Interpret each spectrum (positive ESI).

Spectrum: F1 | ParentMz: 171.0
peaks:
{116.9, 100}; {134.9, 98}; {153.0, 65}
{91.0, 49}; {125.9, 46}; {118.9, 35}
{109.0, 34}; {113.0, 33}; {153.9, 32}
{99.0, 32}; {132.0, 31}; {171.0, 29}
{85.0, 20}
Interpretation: Likely inorganic or metal-containing ion. RT = 4.8 min

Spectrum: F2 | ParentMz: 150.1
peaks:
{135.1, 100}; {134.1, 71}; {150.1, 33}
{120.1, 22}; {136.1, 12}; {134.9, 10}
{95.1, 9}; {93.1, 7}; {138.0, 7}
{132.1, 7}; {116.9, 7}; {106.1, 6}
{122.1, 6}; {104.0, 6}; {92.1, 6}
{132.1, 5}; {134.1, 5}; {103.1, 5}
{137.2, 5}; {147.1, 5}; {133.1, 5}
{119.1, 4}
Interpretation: Ion formula probably C10H16N+. RT = 4.8 min

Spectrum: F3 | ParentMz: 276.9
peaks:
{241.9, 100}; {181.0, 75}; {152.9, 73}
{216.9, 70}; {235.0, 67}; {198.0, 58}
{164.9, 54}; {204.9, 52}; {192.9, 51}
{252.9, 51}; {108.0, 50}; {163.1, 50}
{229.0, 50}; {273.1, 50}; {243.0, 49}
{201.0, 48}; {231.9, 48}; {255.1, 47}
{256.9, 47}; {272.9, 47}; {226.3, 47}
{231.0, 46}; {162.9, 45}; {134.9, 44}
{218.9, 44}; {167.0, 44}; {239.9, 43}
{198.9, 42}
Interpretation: Likely inorganic or metal-containing ion. RT = 4.9 min

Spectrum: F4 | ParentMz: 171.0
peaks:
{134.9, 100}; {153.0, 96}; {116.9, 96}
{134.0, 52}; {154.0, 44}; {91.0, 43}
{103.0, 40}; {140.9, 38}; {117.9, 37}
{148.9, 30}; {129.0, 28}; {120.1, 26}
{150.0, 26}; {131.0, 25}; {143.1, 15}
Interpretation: Likely inorganic or metal-containing ion. RT = 4.9 min

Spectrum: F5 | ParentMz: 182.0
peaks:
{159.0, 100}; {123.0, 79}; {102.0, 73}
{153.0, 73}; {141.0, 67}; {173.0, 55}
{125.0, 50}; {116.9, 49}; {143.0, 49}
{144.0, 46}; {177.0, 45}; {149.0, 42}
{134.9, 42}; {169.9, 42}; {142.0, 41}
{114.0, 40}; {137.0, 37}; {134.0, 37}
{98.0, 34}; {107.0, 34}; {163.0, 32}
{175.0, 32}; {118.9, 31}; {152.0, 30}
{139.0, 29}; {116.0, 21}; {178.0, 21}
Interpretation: Likely inorganic or metal-containing ion. RT = 4.9 min

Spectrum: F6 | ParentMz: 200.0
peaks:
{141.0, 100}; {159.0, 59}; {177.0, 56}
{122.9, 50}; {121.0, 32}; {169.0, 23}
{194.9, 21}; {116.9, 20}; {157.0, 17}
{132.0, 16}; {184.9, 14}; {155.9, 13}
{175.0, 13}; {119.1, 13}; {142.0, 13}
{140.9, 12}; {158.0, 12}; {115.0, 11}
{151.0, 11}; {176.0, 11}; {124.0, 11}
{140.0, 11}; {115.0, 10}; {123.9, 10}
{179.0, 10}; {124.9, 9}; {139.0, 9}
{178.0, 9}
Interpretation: Likely inorganic or metal-containing ion. RT = 4.9 min

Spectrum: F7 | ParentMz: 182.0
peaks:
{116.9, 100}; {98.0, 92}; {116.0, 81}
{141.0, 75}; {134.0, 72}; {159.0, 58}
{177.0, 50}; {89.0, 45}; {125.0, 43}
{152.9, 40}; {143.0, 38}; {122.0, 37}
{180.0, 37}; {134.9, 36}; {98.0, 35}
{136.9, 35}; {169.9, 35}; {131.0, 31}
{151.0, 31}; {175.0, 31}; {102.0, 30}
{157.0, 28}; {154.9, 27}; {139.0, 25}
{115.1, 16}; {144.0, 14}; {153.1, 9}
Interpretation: Likely inorganic or metal-containing ion. RT = 5.0 min

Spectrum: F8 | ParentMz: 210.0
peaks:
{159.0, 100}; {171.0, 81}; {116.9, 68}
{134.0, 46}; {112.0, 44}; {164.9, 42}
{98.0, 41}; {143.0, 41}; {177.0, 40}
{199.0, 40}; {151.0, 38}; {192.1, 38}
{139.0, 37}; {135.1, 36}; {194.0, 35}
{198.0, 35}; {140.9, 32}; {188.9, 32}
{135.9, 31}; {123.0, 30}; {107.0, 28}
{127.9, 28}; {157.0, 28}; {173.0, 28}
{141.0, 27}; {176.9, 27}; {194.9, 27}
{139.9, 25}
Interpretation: Likely inorganic or metal-containing ion. RT = 5.0 min

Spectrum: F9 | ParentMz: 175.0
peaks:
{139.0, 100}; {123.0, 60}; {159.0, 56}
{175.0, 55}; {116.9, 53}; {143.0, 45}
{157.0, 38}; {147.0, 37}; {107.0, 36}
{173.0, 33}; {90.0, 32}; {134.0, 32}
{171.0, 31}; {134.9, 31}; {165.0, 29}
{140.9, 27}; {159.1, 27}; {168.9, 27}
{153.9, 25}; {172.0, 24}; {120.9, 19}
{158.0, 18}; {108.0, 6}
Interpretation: Likely inorganic or metal-containing ion. RT = 5.1 min

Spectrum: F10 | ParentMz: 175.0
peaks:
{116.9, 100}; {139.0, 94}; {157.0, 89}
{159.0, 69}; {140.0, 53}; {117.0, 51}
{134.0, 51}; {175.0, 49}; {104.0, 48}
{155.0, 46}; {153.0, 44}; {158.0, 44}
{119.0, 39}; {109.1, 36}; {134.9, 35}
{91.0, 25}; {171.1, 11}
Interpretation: Likely inorganic or metal-containing ion. RT = 5.2 min

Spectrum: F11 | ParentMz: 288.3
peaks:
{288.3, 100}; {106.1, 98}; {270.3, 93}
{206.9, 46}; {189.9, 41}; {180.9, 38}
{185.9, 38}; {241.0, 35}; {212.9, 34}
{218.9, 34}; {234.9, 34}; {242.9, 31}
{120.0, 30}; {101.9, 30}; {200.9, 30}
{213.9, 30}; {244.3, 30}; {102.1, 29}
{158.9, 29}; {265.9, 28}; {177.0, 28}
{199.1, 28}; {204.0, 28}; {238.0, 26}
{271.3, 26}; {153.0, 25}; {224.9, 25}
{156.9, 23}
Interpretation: Ion formula probably C17H38NO2+. RT = 5.3 min

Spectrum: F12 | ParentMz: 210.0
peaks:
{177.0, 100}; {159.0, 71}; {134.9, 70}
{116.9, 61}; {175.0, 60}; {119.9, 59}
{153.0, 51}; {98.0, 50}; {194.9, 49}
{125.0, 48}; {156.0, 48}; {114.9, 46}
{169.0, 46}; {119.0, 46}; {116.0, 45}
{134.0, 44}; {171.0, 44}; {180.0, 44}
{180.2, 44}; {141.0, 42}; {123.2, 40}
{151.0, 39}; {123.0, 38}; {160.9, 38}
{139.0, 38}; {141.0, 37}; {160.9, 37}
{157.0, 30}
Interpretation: Likely inorganic or metal-containing ion. RT = 5.3 min

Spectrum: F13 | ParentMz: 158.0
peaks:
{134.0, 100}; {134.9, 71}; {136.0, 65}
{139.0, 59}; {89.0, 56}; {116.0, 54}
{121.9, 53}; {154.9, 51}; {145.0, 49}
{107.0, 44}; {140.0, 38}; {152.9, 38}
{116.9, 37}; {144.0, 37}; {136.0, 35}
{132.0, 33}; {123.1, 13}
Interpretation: Likely inorganic or metal-containing ion. RT = 5.4 min

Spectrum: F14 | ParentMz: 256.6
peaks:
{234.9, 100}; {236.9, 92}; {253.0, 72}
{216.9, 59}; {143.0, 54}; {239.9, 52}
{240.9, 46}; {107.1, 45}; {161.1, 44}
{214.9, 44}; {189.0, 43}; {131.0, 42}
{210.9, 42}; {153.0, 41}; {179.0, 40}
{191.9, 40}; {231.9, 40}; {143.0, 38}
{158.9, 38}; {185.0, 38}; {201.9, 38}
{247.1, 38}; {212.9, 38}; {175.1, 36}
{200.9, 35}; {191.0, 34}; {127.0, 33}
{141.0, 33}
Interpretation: Likely inorganic or metal-containing ion. RT = 5.4 min

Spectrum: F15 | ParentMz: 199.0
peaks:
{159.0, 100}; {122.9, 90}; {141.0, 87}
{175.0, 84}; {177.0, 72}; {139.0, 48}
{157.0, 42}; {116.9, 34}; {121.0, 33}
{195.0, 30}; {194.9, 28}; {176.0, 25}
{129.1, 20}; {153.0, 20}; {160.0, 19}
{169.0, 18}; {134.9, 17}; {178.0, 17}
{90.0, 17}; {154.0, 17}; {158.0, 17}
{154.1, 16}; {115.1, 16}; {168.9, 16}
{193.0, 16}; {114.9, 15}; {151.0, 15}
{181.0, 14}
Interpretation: Likely inorganic or metal-containing ion. RT = 5.4 min

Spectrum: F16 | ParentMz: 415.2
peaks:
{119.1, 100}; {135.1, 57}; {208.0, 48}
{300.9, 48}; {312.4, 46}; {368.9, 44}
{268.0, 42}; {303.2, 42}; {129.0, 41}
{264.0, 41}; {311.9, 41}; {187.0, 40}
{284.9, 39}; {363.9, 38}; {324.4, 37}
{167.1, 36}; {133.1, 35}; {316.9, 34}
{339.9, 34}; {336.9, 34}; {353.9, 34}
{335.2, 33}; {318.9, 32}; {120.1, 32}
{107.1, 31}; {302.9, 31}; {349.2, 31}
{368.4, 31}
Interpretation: Ion formula probably C24H31O6+. This scan alone may not settle the call. RT = 5.4 min

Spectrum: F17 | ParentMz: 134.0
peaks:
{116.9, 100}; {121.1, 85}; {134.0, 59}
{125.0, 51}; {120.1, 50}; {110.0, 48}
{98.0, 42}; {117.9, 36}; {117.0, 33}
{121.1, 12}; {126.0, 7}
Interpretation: Likely inorganic or metal-containing ion. This scan alone may not settle the call. RT = 5.5 min

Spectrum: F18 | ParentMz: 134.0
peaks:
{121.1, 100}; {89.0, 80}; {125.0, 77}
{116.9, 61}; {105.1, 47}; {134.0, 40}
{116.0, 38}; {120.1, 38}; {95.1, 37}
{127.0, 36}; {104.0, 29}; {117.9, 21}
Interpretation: Likely inorganic or metal-containing ion. RT = 5.5 min

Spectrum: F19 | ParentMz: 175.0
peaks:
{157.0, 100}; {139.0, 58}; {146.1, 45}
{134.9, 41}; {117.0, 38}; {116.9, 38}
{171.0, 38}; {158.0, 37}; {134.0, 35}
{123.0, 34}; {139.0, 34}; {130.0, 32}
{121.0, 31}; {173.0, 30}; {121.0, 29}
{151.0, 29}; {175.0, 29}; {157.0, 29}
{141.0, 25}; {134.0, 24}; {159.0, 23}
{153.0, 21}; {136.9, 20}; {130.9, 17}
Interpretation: Likely inorganic or metal-containing ion. RT = 5.7 min

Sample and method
Organism or sample type: Homo sapiens
Acquired on: maXis
Clinical group: cystic fibrosis
Material: sputum
Extract: ethyl acetate then methanol
Method: Bruker maXis qTOF, positive mode, LC-MS/MS
Study: CF Sputum Samples Exacerbation Longitudinal
Repository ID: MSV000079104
